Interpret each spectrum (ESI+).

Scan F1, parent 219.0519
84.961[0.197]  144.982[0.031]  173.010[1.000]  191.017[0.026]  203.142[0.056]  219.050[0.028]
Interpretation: Probably not a sample metabolite as such: iron adduct ion, FeC5H15N4O2+. Confidence 0.66. Retention 543 s.

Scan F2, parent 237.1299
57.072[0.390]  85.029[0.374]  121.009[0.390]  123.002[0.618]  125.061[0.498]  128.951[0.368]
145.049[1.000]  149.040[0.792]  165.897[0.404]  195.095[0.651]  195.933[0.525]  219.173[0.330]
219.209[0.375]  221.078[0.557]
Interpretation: Best ion formula, uncertain: C10H21O6+. This spectrum alone may not be enough to confirm it. Some main peaks are unassigned, so the spectrum may be mixed. Retention 574 s.

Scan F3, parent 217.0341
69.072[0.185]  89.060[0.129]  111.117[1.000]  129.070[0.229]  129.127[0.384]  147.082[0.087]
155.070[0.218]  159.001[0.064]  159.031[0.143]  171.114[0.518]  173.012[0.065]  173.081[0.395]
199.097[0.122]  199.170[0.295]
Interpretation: Low-mass fragments fit 129.070 C10H9+, 89.060 C4H9O2+. Retention 548 s.

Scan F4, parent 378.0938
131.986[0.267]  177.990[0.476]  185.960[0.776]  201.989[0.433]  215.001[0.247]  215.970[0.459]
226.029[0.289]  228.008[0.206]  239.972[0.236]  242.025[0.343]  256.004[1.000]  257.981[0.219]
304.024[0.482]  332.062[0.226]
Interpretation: Tentative formulas, best first: C13H20N3O8S+, score 0.12. Retention 566 s.

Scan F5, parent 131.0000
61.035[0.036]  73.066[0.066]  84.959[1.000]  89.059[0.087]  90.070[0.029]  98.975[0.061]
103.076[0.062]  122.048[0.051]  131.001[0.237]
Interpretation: Precursor loses C2H6O to 84.959. Retention 544 s.

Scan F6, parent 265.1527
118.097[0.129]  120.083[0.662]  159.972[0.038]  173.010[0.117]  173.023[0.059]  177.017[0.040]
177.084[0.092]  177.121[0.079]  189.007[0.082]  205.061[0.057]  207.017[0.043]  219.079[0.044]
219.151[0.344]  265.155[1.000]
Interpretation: Best ion formula, uncertain: C14H21N2O3+. Some main peaks are unassigned, so the spectrum may be mixed. Retention 601 s.

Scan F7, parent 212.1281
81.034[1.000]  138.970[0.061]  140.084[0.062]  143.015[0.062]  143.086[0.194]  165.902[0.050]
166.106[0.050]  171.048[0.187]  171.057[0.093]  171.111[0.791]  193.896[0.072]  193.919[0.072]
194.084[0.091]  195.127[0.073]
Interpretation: Low-mass fragments fit 81.034 C5H5O+. Retention 603 s.

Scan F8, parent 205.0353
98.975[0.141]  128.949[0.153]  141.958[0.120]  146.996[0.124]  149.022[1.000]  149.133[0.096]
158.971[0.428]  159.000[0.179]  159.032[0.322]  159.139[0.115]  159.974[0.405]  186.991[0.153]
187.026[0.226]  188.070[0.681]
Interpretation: Precursor loses H2O to 187.026, CH2O2 to 159.032. Retention 540 s.

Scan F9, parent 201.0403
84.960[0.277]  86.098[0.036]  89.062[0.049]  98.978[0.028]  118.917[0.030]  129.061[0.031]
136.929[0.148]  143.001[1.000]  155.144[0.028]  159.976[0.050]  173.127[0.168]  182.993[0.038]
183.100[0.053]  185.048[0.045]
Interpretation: Reads as metal adduct ion. Confidence 0.54. Retention 543 s.

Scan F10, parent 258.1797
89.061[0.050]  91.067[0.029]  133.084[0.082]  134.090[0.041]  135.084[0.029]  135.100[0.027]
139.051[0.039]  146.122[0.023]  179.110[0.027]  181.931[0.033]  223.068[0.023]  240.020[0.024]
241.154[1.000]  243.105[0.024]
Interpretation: Likely formula C12H23N3O3 ([M+H]+, ion C12H24N3O3+). Confidence 0.76. Retention 618 s.
Peak formulas, by exact mass: 241.154 = C12H21N2O3+ (loss of NH3)

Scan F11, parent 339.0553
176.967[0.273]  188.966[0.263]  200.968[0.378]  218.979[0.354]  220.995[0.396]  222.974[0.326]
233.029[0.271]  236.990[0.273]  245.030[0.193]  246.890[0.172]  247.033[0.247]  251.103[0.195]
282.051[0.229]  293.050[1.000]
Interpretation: No confident match or formula. Retention 564 s.

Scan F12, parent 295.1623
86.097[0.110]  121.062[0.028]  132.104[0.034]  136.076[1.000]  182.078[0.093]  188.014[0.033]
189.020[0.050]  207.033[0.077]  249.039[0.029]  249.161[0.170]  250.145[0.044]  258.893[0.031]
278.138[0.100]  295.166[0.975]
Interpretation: [M+H]+ of C15H22N2O4; a weak lead is H-Tyr-Ile-OH, CCC(C)C(NC(=O)C(N)Cc1ccc(O)cc1)C(=O)O or something close to it. Class: Carboxylic acids and derivatives. Confidence 0.58. Retention 578 s.
Candidates for C15H22N2O4 [M+H]+, with the chance of each: H-Tyr-Leu-OH, CC(C)CC(NC(=O)C(N)Cc1ccc(O)cc1)C(=O)O 0.06; H-Tyr-Ile-OH, CCC(C)C(NC(=O)C(N)Cc1ccc(O)cc1)C(=O)O 0.06; other 0.88
Peak formulas, by exact mass: 86.097 = C5H12N+; 136.076 = C8H10NO+; 278.138 = C15H20NO4+ (loss of NH3); 295.166 = C15H23N2O4+ precursor

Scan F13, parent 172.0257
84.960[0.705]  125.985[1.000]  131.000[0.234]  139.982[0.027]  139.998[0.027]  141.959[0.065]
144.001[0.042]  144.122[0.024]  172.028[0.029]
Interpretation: Reads as inorganic or metal-containing ion. Confidence 0.80. Retention 541 s.

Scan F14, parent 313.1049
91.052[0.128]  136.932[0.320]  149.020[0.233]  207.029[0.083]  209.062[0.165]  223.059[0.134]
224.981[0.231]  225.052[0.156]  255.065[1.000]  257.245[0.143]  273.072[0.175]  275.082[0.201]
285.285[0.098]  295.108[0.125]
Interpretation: Likely formula C18H16O5 ([M+H]+, ion C18H17O5+). Some main peaks are unassigned, so the spectrum may be mixed. Retention 557 s.

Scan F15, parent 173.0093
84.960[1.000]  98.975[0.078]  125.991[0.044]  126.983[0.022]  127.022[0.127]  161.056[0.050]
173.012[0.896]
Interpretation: Reads as inorganic or metal-containing ion. Confidence 0.80. Retention 544 s.

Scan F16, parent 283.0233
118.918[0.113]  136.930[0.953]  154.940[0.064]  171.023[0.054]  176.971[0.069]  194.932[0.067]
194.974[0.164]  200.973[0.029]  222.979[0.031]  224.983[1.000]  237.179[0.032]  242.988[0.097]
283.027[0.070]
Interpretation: Reads as inorganic or metal-containing ion. Confidence 0.80. Retention 545 s.

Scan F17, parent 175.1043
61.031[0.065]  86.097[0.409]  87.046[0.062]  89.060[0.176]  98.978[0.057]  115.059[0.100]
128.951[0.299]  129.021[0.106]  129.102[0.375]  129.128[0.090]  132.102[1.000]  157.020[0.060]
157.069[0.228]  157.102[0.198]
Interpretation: Not annotated. Retention 630 s.

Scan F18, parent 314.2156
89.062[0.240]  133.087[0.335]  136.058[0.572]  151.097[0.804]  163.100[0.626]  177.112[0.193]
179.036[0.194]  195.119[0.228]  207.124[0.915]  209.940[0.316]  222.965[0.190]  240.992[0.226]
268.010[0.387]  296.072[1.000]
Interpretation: Best ion formula, uncertain: C13H32NO7+. This spectrum alone may not be enough to confirm it. Retention 637 s.

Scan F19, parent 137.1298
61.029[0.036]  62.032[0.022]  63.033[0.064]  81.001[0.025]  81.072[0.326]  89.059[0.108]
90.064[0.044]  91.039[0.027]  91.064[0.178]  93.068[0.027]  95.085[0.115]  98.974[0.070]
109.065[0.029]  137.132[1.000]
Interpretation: Unassigned. Retention 638 s.

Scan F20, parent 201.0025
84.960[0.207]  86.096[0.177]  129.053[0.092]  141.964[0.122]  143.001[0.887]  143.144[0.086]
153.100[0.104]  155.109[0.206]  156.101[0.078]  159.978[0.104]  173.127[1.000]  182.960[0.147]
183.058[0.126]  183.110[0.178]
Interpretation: No annotation. Retention 280 s.

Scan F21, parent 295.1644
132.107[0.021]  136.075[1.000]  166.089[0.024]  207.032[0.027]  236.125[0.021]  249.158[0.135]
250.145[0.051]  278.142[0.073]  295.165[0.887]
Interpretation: Likely formula C15H22N2O4 ([M+H]+, ion C15H23N2O4+). Class: Carboxylic acids and derivatives. Confidence 0.88. Retention 628 s.
Candidates for C15H22N2O4 [M+H]+, with the chance of each: H-Tyr-Leu-OH, CC(C)CC(NC(=O)C(N)Cc1ccc(O)cc1)C(=O)O 0.16; H-Tyr-Ile-OH, CCC(C)C(NC(=O)C(N)Cc1ccc(O)cc1)C(=O)O 0.03; other 0.81
Peak formulas, by exact mass: 136.075 = C8H10NO+; 249.158 = C14H21N2O2+ (loss of CH2O2); 250.145 = C14H20NO3+ (loss of CH3NO); 295.165 = C15H23N2O4+ precursor

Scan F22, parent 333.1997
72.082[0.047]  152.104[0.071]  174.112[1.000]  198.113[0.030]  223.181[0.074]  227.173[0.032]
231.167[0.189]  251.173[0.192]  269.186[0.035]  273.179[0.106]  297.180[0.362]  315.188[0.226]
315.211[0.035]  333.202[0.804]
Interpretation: Best ion formula, uncertain: C15H29N2O6+. Confidence 0.74. Retention 625 s.
Peak formulas, by exact mass: 174.112 = C8H16NO3+; 223.181 = C13H23N2O+; 251.173 = C14H23N2O2+ (loss of CH6O4); 273.179 = C13H25N2O4+ (loss of C2H4O2); 297.180 = C15H25N2O4+ (loss of 2 H2O); 333.202 = C15H29N2O6+ precursor

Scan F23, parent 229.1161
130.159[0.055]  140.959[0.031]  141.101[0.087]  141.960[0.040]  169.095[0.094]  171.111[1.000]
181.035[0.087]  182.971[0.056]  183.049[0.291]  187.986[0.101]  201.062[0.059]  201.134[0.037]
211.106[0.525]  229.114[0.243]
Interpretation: Precursor loses H2O to 211.106. Tentative formulas, best first: C10H17N2O4+, score 0.85. If right, neutral C10H16N2O4, [M+H]+. If C10H17N2O4+: fragments: 211.106 C10H15N2O3+, 171.111 C8H15N2O2+. Retention 603 s.

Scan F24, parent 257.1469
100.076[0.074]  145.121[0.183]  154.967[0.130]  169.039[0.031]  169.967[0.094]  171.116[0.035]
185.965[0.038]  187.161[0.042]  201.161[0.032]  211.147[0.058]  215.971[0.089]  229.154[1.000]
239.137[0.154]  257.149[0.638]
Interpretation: Likely formula C12H20N2O4 ([M+H]+, ion C12H21N2O4+). Confidence 0.80. Retention 594 s.
Candidates for C12H20N2O4 [M+H]+, with the chance of each: CC(C)CC1NC(=O)C(C)NC(=O)C(C)OC1=O (in silico) 0.11; other 0.89
Peak formulas, by exact mass: 100.076 = C5H10NO+; 145.121 = C8H17O2+; 229.154 = C11H21N2O3+ (loss of CO); 239.137 = C12H19N2O3+ (loss of H2O); 257.149 = C12H21N2O4+ precursor

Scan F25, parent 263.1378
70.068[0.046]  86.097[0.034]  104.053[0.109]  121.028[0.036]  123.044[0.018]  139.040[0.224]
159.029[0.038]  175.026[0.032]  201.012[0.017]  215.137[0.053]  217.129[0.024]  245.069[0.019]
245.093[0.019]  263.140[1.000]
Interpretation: Precursor loses CH4S to 215.137. Low-mass fragments fit 123.044 C7H7O2+, 86.097 C5H12N+. Possible markers: 86.097 (leucine or isoleucine immonium). Retention 598 s.

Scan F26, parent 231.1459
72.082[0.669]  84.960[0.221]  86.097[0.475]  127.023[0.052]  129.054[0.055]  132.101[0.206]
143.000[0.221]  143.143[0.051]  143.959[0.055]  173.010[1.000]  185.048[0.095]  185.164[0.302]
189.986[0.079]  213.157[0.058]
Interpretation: Low-mass fragments fit 86.097 C5H12N+, 72.082 C4H10N+. Possible markers: 86.097 (leucine or isoleucine immonium). Retention 357 s.

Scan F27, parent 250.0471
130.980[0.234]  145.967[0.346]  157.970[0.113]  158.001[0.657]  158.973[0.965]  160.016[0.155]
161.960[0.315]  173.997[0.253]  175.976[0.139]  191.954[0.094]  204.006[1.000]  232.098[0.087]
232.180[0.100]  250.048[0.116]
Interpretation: Precursor loses C2H6O to 204.006. Tentative formulas, best first: C7H12N3O5S+, score 0.40. Retention 636 s.

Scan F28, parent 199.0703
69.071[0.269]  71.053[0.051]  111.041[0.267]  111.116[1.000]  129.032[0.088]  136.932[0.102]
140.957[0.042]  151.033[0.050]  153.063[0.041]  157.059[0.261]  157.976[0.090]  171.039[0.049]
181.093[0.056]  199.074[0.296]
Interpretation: Low-mass fragments fit 69.071 C5H9+. Retention 546 s.

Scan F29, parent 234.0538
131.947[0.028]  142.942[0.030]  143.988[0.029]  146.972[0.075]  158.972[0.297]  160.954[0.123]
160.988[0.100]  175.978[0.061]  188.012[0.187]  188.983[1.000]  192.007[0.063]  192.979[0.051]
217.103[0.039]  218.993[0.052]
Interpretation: Probably not a sample metabolite as such: iron adduct ion, FeC8H18O4+. Confidence 0.78. Retention 633 s.

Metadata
Sample origin: Aspergillus sydowii
MS platform: TripleTOF 5600
Method: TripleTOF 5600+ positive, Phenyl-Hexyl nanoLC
Time: 4 days
Strain: EXF-12860
Treatment: 5.13 M NaCl
Material: culture supernatant
Title: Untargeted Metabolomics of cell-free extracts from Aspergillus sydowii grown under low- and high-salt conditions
